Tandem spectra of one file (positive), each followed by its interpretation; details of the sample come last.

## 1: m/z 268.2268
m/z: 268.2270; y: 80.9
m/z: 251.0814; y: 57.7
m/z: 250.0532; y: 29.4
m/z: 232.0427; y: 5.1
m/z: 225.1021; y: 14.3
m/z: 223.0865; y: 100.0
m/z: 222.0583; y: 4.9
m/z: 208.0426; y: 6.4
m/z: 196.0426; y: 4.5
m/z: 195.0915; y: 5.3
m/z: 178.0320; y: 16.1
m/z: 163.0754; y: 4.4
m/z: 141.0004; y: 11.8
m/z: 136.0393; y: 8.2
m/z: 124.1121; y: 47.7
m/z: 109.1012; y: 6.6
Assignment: Best ion formula, uncertain: C16H30NO2+. Some main peaks are unassigned, so the spectrum may be mixed. Elutes at 150 s.

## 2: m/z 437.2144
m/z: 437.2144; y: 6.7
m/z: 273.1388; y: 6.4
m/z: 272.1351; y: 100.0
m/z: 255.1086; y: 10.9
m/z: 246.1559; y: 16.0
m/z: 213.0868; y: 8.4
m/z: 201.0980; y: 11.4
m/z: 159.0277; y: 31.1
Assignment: Best ion formula, uncertain: C19H29N6O6+. Elutes at 153 s.
Annotated peaks: 159.0277 = C4H5N3O4+•; 201.0980 = C7H13N4O3+; 213.0868 = C9H13N2O4+; 246.1559 = C9H20N5O3+ (C10H9NO3 lost); 255.1086 = C10H15N4O4+ (C9H14N2O2 lost); 272.1351 = C10H18N5O4+ (C9H11NO2 lost); 437.2144 = precursor

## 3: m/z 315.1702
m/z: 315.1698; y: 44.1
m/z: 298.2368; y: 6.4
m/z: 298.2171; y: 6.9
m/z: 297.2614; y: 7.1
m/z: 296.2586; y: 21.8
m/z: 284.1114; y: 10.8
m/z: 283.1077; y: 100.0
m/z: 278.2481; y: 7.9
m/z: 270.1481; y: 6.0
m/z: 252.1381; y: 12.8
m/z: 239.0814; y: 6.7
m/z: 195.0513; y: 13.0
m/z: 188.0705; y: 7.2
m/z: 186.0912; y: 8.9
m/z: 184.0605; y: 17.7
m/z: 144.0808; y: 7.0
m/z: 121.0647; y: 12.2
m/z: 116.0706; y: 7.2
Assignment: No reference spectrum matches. Formula: undetermined. Small ions: 144.0808 C10H10N+, 116.0706 C5H10NO2+. Elutes at 157 s.

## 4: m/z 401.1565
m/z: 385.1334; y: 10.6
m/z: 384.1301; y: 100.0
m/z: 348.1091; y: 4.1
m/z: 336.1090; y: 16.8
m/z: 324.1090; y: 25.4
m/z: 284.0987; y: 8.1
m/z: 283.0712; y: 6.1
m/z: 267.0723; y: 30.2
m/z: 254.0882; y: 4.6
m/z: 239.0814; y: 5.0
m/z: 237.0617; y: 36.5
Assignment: Best ion formula, uncertain: C18H21N6O5+. Elutes at 160 s.
Annotated peaks: 237.0617 = C9H9N4O4+ (C9H12N2O lost); 239.0814 = C14H11N2O2+ (C4H10N4O3 lost); 254.0882 = C9H12N5O4+ (C9H9NO lost); 267.0723 = C10H11N4O5+ (C8H10N2 lost); 284.0987 = C10H14N5O5+ (C8H7N lost); 324.1090 = C16H14N5O3+ (C2H7NO2 lost); 336.1090 = C17H14N5O3+ (CH7NO2 lost); 348.1091 = C18H14N5O3+ (2 H2O + NH3 lost); 384.1301 = C18H18N5O5+ (NH3 lost)

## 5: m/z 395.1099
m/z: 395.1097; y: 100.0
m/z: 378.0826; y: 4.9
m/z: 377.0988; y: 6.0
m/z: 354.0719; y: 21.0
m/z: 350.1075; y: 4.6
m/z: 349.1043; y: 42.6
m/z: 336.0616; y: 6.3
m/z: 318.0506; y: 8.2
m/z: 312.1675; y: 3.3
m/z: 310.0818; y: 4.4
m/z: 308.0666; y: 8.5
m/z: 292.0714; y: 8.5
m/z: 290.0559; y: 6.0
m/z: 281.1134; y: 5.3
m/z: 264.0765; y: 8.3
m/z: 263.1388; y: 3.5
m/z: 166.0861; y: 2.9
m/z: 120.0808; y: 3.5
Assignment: Best ion formula, uncertain: C20H20NaO7+. Elutes at 160 s.
Annotated peaks: 264.0765 = C15H13NaO3+•; 281.1134 = C16H18NaO3+ (C4H2O4 lost); 310.0818 = C16H15NaO5+•; 336.0616 = C17H13NaO6+•; 349.1043 = C19H18NaO5+ (CH2O2 lost); 354.0719 = C17H15NaO7+•; 377.0988 = C20H18NaO6+ (H2O lost); 395.1097 = precursor

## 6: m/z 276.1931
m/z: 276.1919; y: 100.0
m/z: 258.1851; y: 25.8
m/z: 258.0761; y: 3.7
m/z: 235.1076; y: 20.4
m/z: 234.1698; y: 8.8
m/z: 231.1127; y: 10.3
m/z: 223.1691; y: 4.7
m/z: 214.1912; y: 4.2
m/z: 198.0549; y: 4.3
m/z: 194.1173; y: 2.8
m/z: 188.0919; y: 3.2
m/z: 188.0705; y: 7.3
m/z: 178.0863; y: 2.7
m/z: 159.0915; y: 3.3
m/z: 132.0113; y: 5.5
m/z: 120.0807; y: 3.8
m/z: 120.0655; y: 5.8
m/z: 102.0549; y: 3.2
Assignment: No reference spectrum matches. Formula: undetermined. Small ions: 120.0655 C4H10NO3+, 102.0549 C4H8NO2+. Elutes at 160 s.

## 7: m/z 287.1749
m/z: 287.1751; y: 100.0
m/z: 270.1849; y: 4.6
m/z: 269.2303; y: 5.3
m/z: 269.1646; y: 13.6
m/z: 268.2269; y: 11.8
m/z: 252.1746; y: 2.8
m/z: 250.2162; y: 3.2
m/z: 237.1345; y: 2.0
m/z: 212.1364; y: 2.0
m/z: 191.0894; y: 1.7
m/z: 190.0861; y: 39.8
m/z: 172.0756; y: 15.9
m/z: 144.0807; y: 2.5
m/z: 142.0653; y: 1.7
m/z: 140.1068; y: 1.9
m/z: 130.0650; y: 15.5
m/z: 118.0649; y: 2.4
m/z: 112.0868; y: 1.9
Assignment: Ion C17H23N2O2+, likely [M+H]+ of C17H22N2O2; structure open. Elutes at 162 s.
Annotated peaks: 118.0649 = C8H8N+ (C9H15NO2 lost); 130.0650 = C9H8N+ (C8H15NO2 lost); 140.1068 = C8H14NO+ (C9H9NO lost); 142.0653 = C10H8N+ (C7H15NO2 lost); 144.0807 = C10H10N+ (C7H13NO2 lost); 172.0756 = C11H10NO+ (C6H13NO lost); 190.0861 = C11H12NO2+ (C6H11N lost); 269.1646 = C17H21N2O+ (H2O lost); 287.1751 = precursor

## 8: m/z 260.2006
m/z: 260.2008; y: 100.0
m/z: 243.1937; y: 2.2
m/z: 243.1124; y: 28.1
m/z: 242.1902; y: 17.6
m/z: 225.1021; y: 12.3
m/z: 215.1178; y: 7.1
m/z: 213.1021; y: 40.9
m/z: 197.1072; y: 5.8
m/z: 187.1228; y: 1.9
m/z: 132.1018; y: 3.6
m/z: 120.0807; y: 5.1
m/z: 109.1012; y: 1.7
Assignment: Best ion formula, uncertain: C17H26NO+. Elutes at 162 s.

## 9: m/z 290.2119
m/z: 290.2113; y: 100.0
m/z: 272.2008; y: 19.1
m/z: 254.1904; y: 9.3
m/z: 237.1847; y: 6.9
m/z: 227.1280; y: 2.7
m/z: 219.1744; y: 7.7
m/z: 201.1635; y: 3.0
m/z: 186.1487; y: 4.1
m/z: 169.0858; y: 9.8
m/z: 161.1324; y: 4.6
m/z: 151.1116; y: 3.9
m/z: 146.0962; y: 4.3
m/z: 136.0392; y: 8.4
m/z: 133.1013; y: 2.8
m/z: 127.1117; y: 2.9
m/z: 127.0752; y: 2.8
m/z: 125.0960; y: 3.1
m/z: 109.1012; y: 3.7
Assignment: Ion C18H28NO2+, likely [M+H]+ of C18H27NO2; structure open. Elutes at 164 s.
Annotated peaks: 109.1012 = C8H13+ (C10H15NO2 lost); 125.0960 = C8H13O+ (C10H15NO lost); 127.0752 = C7H11O2+ (C11H17N lost); 127.1117 = C8H15O+ (C10H13NO lost); 133.1013 = C10H13+ (C8H15NO2 lost); 136.0392 = C7H6NO2+ (C11H22 lost); 146.0962 = C10H12N+ (C8H16O2 lost); 151.1116 = C10H15O+ (C8H13NO lost); 161.1324 = C12H17+ (C6H11NO2 lost); 186.1487 = C10H20NO2+ (C8H8 lost); 201.1635 = C15H21+ (C3H7NO2 lost); 219.1744 = C15H23O+ (C3H5NO lost); 237.1847 = C15H25O2+ (C3H3N lost); 254.1904 = C18H24N+ (2 H2O lost); 272.2008 = C18H26NO+ (H2O lost); 290.2113 = precursor
Ranked candidates for C18H27NO2 [M+H]+: 0.14 Alifedrine, CC(NCCC(=O)C1CCCCC1)C(O)c1ccccc1; 0.11 CC12C=CC(O)NC1=CCC1C2CCC2(C)C(O)CCC12; 0.75 other

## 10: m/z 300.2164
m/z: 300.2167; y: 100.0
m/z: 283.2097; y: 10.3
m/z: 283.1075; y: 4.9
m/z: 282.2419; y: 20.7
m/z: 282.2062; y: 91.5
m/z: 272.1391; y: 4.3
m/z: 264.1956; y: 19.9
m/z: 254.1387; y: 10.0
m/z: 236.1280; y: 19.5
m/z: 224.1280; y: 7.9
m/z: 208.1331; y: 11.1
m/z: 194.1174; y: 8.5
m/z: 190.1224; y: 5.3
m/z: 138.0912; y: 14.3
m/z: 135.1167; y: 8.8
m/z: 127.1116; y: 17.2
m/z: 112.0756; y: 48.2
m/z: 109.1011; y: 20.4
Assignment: Best ion formula, uncertain: C16H30NO4+. Elutes at 165 s.
Annotated peaks: 109.1011 = C8H13+ (C8H17NO4 lost); 112.0756 = C6H10NO+ (C10H20O3 lost); 127.1116 = C8H15O+ (C8H15NO3 lost); 135.1167 = C10H15+ (C6H15NO4 lost); 138.0912 = C8H12NO+ (C8H18O3 lost); 264.1956 = C16H26NO2+ (2 H2O lost); 282.2062 = C16H28NO3+ (H2O lost); 300.2167 = precursor

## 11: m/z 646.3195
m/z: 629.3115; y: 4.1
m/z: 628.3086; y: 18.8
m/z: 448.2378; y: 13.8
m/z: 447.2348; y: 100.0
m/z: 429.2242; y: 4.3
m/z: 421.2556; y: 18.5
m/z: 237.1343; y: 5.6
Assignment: Ion C30H44N7O9+, likely [M+H]+ of C30H43N7O9; structure open. Class: Polypeptides. A better scan would help confirm this. Elutes at 166 s.
Annotated peaks: 628.3086 = C30H42N7O8+ (H2O lost)

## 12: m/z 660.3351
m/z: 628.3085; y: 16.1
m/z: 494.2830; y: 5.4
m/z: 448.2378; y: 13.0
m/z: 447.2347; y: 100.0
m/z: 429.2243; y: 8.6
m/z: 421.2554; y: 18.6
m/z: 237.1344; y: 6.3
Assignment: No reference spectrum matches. Formula candidates: C33H51NNaO11+, score 0.11. Mass differences fit CH4O to 628.3085. Elutes at 167 s.

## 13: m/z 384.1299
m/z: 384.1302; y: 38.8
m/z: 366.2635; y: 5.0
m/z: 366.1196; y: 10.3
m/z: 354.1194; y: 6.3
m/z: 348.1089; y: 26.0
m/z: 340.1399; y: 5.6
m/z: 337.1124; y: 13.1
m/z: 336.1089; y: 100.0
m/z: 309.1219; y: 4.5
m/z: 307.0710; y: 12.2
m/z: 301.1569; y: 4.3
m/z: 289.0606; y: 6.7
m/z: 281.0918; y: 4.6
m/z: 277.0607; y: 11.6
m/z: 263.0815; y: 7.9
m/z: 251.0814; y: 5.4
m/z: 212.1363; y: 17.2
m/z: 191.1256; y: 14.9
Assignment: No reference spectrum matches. Formula: undetermined. Mass differences fit H2O to 366.1196, 2 H2O to 348.1089. Elutes at 167 s.

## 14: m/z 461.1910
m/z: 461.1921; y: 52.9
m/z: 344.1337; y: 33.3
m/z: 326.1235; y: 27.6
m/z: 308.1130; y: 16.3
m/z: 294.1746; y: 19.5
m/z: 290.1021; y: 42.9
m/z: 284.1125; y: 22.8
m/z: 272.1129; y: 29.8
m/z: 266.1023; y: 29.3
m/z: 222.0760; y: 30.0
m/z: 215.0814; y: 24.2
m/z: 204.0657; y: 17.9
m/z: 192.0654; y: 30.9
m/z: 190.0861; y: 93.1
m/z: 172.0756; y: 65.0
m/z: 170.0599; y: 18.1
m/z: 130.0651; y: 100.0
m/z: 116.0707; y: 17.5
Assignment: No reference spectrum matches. Formula candidates: C23H29N2O8+, score 0.36. Small ions: 130.0651 C9H8N+, 116.0707 C5H10NO2+. Elutes at 169 s.

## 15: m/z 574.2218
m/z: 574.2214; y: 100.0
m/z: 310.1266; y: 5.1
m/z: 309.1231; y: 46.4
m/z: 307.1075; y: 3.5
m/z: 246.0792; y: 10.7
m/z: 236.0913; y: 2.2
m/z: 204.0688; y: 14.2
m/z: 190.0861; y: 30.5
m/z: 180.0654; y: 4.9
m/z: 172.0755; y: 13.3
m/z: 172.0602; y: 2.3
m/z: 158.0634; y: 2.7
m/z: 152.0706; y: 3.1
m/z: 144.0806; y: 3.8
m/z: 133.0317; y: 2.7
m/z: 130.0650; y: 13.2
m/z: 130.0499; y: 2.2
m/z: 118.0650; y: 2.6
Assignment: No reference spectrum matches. Formula candidates: C28H36N3O8S+, score 0.08. Small ions: 144.0806 C10H10N+, 130.0650 C9H8N+, 118.0650 C8H8N+. Elutes at 169 s.

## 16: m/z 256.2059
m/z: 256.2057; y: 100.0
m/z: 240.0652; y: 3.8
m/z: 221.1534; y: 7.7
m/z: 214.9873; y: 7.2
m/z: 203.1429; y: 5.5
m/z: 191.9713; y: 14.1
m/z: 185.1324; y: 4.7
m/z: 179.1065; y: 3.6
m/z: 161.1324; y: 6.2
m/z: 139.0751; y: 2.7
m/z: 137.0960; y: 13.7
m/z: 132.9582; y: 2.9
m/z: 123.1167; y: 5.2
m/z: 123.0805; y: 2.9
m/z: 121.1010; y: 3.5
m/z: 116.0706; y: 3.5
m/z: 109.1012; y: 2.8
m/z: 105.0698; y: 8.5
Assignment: Best ion formula, uncertain: C18H26N+. Another ion of the same compound would help confirm this. Elutes at 172 s.

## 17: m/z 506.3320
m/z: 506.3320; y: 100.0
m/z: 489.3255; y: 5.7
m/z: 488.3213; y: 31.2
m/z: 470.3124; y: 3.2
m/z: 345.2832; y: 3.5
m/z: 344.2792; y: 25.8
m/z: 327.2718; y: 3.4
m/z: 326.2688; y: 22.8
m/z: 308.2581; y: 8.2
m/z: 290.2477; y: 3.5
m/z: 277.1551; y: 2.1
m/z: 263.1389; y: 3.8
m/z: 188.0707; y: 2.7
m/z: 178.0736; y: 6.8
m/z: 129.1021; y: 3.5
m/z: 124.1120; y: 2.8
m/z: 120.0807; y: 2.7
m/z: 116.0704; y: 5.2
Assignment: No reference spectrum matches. Formula: undetermined. Mass differences fit H2O to 488.3213, 2 H2O to 470.3124, C6H10O5 to 344.2792, C6H12O6 to 326.2688. Small ions: 124.1120 C8H14N+, 120.0807 C8H10N+, 116.0704 C5H10NO2+. Elutes at 175 s.

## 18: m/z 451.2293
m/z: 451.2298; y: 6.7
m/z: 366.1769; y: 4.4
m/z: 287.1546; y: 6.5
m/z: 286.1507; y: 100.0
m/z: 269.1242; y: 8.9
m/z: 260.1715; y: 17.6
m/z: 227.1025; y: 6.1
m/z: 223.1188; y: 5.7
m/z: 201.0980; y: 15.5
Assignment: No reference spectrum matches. Formula: undetermined. Elutes at 176 s.

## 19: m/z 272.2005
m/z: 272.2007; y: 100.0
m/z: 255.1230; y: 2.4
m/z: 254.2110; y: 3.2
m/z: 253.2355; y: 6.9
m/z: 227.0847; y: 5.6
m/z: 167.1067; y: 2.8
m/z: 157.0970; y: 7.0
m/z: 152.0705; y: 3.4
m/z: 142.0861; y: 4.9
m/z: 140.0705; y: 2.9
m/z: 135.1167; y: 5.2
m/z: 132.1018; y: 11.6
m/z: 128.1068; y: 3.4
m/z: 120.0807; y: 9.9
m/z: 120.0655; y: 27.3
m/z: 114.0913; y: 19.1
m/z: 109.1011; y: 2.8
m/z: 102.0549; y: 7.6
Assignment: Best ion formula, uncertain: C18H26NO+. May be an in-source fragment. Elutes at 176 s.

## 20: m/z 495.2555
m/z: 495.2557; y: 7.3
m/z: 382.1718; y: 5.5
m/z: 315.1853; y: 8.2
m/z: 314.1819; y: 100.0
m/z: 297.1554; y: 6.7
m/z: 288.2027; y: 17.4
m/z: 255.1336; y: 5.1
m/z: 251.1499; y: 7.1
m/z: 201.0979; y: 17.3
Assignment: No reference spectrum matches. Formula: undetermined. Elutes at 179 s.

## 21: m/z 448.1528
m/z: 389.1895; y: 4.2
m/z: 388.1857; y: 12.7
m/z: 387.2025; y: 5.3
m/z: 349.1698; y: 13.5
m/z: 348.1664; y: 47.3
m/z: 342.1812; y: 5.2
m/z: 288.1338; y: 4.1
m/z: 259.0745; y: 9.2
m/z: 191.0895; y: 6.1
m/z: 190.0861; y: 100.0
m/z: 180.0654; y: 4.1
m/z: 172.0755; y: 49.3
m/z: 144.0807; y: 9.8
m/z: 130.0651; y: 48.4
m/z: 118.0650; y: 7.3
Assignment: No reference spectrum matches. Formula candidates: C21H26N3O6S+, score 0.24. Small ions: 144.0807 C10H10N+, 130.0651 C9H8N+, 118.0650 C8H8N+. Elutes at 179 s.

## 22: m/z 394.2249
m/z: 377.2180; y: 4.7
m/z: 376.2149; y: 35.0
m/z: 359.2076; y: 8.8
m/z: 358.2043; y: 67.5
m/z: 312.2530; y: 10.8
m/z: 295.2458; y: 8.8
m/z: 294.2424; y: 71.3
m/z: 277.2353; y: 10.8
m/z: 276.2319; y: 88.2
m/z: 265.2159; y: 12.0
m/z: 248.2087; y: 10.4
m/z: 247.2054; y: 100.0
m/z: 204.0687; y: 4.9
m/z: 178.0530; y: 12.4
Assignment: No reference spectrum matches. Formula candidates: C20H33N3O3P+, score 0.14. Mass differences fit H2O to 376.2149, 2 H2O to 358.2043. Elutes at 180 s.

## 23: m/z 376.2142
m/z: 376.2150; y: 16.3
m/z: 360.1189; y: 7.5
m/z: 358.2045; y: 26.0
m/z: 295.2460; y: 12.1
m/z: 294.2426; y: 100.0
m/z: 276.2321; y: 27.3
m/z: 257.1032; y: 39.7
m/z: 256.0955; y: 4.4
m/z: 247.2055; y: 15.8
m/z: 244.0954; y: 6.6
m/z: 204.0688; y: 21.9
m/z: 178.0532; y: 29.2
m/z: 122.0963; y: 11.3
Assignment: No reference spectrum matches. Formula: undetermined. Mass differences fit H2O to 358.2045. Small ions: 122.0963 C8H12N+. Elutes at 180 s.

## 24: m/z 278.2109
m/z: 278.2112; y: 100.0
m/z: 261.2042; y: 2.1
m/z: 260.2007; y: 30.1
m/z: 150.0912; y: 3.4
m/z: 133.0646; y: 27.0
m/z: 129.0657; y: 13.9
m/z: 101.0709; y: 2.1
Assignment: Ion C17H28NO2+, likely [M+H]+ of C17H27NO2; structure open. Elutes at 183 s.
Annotated peaks: 133.0646 = C9H9O+ (C8H19NO lost); 150.0912 = C9H12NO+ (C8H16O lost); 260.2007 = C17H26NO+ (H2O lost); 278.2112 = precursor

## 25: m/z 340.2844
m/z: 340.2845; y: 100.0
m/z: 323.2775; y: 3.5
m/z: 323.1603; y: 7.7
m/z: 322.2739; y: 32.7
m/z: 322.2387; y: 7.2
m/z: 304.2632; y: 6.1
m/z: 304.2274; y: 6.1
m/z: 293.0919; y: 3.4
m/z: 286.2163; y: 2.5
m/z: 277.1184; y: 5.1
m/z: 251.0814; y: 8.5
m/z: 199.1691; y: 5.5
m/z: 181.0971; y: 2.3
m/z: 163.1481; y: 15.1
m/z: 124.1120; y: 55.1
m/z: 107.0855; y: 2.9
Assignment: Ion C20H38NO3+, likely [M+H]+ of C20H37NO3; structure open. Elutes at 185 s.
Annotated peaks: 107.0855 = C8H11+; 124.1120 = C8H14N+; 163.1481 = C12H19+ (C8H19NO3 lost); 199.1691 = C12H23O2+ (C8H15NO lost); 304.2632 = C20H34NO+ (2 H2O lost); 322.2739 = C20H36NO2+ (H2O lost); 340.2845 = precursor

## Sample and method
Sample origin: Streptomyces sp.
Instrument: Q Exactive
Study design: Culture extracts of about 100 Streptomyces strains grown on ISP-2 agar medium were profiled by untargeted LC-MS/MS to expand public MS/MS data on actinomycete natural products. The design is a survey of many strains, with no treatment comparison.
Sample: method: C18 reversed phase, positive mode DDA, Q Exactive; material: culture extract; time: 14 days; extract: methanol; medium: ISP-2 agar
Dataset: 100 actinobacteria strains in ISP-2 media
